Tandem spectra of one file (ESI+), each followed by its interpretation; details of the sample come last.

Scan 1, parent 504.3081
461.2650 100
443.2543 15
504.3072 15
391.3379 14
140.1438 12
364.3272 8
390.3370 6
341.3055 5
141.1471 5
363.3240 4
Probably LPE 18:0, C23H48NO7P, as [M+Na]+. Eluted at 1465 s.
Annotated peaks: m/z 140.1438 C9H18N+; m/z 341.3055 C21H41O3+; m/z 443.2543 C21H41NaO6P+; m/z 461.2650 C21H43NaO7P+; m/z 504.3072 precursor

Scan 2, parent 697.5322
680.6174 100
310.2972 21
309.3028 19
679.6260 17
Likely inorganic or metal-containing ion. Eluted at 1477 s.

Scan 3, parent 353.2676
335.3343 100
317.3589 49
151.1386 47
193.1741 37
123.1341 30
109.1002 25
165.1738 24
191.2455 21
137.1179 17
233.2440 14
Tentative composition C19H38NaO4+. Another ion of the same compound would help confirm this. Some main peaks are unassigned, so the spectrum may be mixed. Eluted at 1490 s.

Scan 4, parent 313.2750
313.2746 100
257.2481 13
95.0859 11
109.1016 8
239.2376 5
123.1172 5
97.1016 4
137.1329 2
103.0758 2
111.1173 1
Probably MG 16:0, C19H38O4, as [M+H-H2O]+. Eluted at 1490 s.
Annotated peaks: m/z 95.0859 C7H11+; m/z 97.1016 C7H13+; m/z 103.0758 C5H11O2+; m/z 109.1016 C8H13+; m/z 111.1173 C8H15+; m/z 123.1172 C9H15+; m/z 137.1329 C10H17+; m/z 239.2376 C16H31O+; m/z 257.2481 C16H33O2+; m/z 313.2746 precursor

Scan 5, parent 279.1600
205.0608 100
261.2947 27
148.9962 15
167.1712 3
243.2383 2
Ion formula C16H23O4+; adduct and structure open. This scan alone may not settle the call. Some main peaks are unassigned, so the spectrum may be mixed. Eluted at 1508 s.

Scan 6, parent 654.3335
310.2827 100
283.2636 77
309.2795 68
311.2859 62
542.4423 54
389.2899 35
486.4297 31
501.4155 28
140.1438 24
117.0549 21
By mass alone: 140.1438 C9H18N+, 117.0549 C5H9O3+. Eluted at 1509 s.

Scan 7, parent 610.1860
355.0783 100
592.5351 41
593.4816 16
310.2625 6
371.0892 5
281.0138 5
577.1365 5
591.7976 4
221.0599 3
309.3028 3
Likely siloxane background ion. This scan alone may not settle the call. Eluted at 1518 s.

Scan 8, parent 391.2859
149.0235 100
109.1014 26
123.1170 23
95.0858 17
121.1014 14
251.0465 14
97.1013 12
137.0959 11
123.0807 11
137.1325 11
Tentatively Dioctyl Phthalate, CCCCCCCCOC(=O)c1ccccc1C(=O)OCCCCCCCC or a related isomer (C24H38O4, [M+H]+). Eluted at 1526 s.
Annotated peaks: m/z 95.0858 C7H11+; m/z 97.1013 C7H13+; m/z 109.1014 C8H13+; m/z 121.1014 C9H13+; m/z 123.0807 C8H11O+; m/z 123.1170 C9H15+; m/z 137.0959 C9H13O+; m/z 137.1325 C10H17+; m/z 149.0235 C8H5O3+
Structure candidates for C24H38O4 [M+H]+, most likely first: Dioctyl Phthalate, CCCCCCCCOC(=O)c1ccccc1C(=O)OCCCCCCCC (0.58); something else (0.42)

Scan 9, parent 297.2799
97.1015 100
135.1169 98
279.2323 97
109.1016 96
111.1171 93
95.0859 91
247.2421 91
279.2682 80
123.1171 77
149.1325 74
Tentative composition C19H37O2+. Eluted at 1541 s.
Annotated peaks: m/z 95.0859 C7H11+; m/z 97.1015 C7H13+; m/z 109.1016 C8H13+; m/z 111.1171 C8H15+; m/z 123.1171 C9H15+; m/z 135.1169 C10H15+; m/z 149.1325 C11H17+; m/z 247.2421 C18H31+; m/z 279.2682 C19H35O+

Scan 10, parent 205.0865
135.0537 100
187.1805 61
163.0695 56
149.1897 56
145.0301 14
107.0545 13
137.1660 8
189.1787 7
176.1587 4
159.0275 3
Ion formula C12H13O3+; adduct and structure open. This scan alone may not settle the call. Some main peaks are unassigned, so the spectrum may be mixed. Eluted at 1544 s.

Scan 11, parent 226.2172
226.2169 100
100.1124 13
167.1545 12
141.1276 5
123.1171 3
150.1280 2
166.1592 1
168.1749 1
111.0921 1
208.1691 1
Tentative composition C14H28NO+. This scan alone may not settle the call. Eluted at 1551 s.
Annotated peaks: m/z 100.1124 C6H14N+; m/z 123.1171 C9H15+; m/z 141.1276 C9H17O+; m/z 166.1592 C11H20N+; m/z 168.1749 C11H22N+; m/z 226.2169 precursor

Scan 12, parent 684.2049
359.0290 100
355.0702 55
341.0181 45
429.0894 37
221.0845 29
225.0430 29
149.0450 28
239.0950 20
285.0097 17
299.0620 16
Likely siloxane background ion. Eluted at 1556 s.

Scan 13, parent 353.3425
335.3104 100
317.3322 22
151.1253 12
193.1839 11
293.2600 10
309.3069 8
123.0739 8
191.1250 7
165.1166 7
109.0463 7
Ion formula C23H45O2+; adduct and structure open. This scan alone may not settle the call. Some main peaks are unassigned, so the spectrum may be mixed. Eluted at 1562 s.

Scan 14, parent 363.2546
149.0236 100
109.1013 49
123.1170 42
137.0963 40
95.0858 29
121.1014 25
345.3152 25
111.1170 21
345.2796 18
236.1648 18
C22H35O4+; most likely C22H34O4 as [M+H]+. No structure assigned. Eluted at 1566 s.
Annotated peaks: m/z 95.0858 C7H11+; m/z 109.1013 C8H13+; m/z 111.1170 C8H15+; m/z 121.1014 C9H13+; m/z 123.1170 C9H15+; m/z 137.0963 C9H13O+; m/z 149.0236 C8H5O3+

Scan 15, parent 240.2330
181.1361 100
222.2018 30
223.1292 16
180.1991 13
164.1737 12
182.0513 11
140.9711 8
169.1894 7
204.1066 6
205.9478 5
Tentative composition C15H30NO+. This scan alone may not settle the call. Some main peaks are unassigned, so the spectrum may be mixed. Eluted at 1569 s.

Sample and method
Sample origin: Homo sapiens
Mass spectrometer: LTQ Orbitrap Velos
Sample: treatment: mock infection (control); material: primary lung fibroblasts; time: 24 h; method: lipidomics LC-MS/MS, HSST3 column, positive mode
Dataset: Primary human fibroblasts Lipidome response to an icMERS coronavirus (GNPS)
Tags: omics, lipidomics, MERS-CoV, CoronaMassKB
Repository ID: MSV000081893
